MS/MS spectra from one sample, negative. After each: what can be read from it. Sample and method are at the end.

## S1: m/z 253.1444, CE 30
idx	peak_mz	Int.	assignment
1	193.967	13
2	209.155	100	C13H21O2-
3	239.902	13
4	253.146	16	C14H21O4- (precursor)
Assignment: Ion C14H21O4-, likely [M-H]- of C14H22O4; structure open. The spectrum may be mixed. RT 670 s.
Candidates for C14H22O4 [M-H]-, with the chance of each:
  C=C1C(=O)OC(CCCCCCCC)C1C(=O)O (26%)
  4-methyl-2-octyl-5-oxo-2H-furan-3-carboxylic acid, CCCCCCCCC1OC(=O)C(C)=C1C(=O)O (3%)
  something else (71%)

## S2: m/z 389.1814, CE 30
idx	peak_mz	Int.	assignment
1	59.014	100	C2H3O2-
2	77.159	6
3	78.788	7
4	82.488	6
5	87.009	7	C3H3O3-
6	186.395	6
7	259.355	6
8	294.707	6
Assignment: Ion formula C18H29O9-; adduct and structure open. The spectrum may be mixed. RT 669 s.

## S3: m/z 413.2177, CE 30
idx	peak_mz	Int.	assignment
1	59.014	100	C2H3O2-
2	66.000	20
3	87.009	30	C3H3O3-
4	107.858	21
5	138.834	20
Assignment: Ion formula probably C21H33O8-. The spectrum may be mixed. RT 670 s.

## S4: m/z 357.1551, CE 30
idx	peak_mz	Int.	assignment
1	52.908	23
2	57.035	30	C3H5O-
3	59.014	100	C2H3O2-
4	75.926	26
5	80.892	28
6	87.009	68	C3H3O3-
Assignment: Ion formula probably C17H25O8-. The spectrum may be mixed. RT 670 s.

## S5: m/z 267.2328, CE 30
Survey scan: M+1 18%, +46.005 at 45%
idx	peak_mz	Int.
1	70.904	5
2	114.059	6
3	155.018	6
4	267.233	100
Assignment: Ion formula probably C17H31O2-. This scan alone may not settle the call. RT 669 s.

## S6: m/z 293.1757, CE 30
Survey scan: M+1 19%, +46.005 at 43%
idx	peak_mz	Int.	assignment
1	97.050	29
2	180.888	37
3	193.161	100	C13H21O-
4	249.185	61	C16H25O2-
5	293.177	95	C17H25O4- (precursor)
Assignment: Ion C17H25O4-, likely [M-H]- of C17H26O4; structure open. RT 671 s.

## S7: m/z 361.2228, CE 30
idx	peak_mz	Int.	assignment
1	54.705	17
2	56.215	18
3	59.014	100	C2H3O2-
4	59.485	18
5	61.628	19
6	66.539	19
7	68.333	20
8	97.066	23	C6H9O-
Assignment: Ion formula C18H33O7-; adduct and structure open. The spectrum may be mixed. RT 668 s.

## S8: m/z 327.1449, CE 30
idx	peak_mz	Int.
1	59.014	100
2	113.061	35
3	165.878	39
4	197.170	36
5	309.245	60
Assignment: Ion formula probably C16H23O7-. This scan alone may not settle the call. The spectrum may be mixed. RT 671 s.

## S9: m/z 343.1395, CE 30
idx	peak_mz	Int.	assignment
1	57.035	30	C3H5O-
2	59.014	100	C2H3O2-
3	67.891	25
4	173.109	23
5	187.013	22
6	315.254	22
7	343.138	24	C16H23O8- (precursor)
Assignment: Ion formula probably C16H23O8-. This scan alone may not settle the call. The spectrum may be mixed. RT 672 s.

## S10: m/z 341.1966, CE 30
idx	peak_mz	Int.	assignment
1	52.982	67
2	57.034	69	C3H5O-
3	59.014	100	C2H3O2-
4	87.009	79	C3H3O3-
5	113.061	90	C6H9O2-
6	231.889	75
Assignment: Ion formula probably C18H29O6-. The spectrum may be mixed. RT 670 s.

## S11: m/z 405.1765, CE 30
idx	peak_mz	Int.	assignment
1	51.830	20
2	59.014	100	C2H3O2-
3	73.029	26	C3H5O2-
4	76.115	22
5	86.854	28
6	173.405	23
Assignment: Ion formula C18H29O10-; adduct and structure open. The spectrum may be mixed. RT 670 s.

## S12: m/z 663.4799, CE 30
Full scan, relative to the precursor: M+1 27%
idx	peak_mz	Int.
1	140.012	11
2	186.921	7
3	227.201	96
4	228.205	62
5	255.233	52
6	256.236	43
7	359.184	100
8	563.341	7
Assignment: [M-H]- of PE 30:0, C35H70NO8P. The selected precursor is its M+1 isotope peak. RT 671 s.

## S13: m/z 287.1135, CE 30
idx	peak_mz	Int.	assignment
1	57.034	7	C3H5O-
2	59.014	100	C2H3O2-
3	81.909	5
4	87.009	7	C3H3O3-
5	99.045	9	C5H7O2-
6	113.061	5	C6H9O2-
7	185.963	5
8	203.974	8
9	227.973	18
10	287.113	9	C13H19O7- (precursor)
Assignment: Ion formula probably C13H19O7-. The spectrum may be mixed. RT 671 s.

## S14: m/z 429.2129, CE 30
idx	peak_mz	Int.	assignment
1	51.573	23
2	59.014	100	C2H3O2-
3	96.196	20
4	139.077	30	C8H11O2-
5	169.174	20
6	196.437	25
Assignment: Ion formula probably C21H33O9-. The spectrum may be mixed. RT 672 s.

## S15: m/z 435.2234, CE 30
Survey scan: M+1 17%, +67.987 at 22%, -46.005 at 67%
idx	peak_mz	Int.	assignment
1	59.014	100	C2H3O2-
2	64.017	36
3	71.222	34
4	97.066	37	C6H9O-
5	101.579	37
6	121.487	34
7	216.567	41
Assignment: Ion formula probably C20H35O10-. This scan alone may not settle the call. RT 670 s.

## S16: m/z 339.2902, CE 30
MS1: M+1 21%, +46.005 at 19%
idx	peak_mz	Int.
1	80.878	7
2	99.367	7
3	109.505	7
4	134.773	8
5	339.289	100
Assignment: Ion formula probably C21H39O3-. This scan alone may not settle the call. RT 671 s.

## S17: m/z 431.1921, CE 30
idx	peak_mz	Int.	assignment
1	59.014	100	C2H3O2-
2	87.009	47	C3H3O3-
3	143.072	23	C7H11O3-
4	178.820	25
Assignment: Ion formula probably C20H31O10-. The spectrum may be mixed. RT 671 s.

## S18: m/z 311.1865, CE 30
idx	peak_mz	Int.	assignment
1	59.014	61	C2H3O2-
2	71.014	43	C3H3O2-
3	87.009	59	C3H3O3-
4	169.108	41
5	184.929	52
6	223.207	100	C15H27O-
7	262.006	41
8	267.199	73
Assignment: Ion formula probably C17H27O5-. This scan alone may not settle the call. The spectrum may be mixed. RT 670 s.

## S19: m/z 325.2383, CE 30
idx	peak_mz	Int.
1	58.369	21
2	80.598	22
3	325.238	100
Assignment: Ion formula C19H33O4-; adduct and structure open. This scan alone may not settle the call. The spectrum may be mixed. RT 672 s.

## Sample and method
Organism or sample type: Caenorhabditis elegans
Mass spectrometer: Thermo Orbitrap ID-X Tribrid
This injection: medium: NGM plates with OP50, 51 mM NaCl; time: day 1 adult; material: whole worms (day 1 adults); method: negative mode lipidomics, C18; genotype: wild type; sample source: C.Elegans tissue
Study: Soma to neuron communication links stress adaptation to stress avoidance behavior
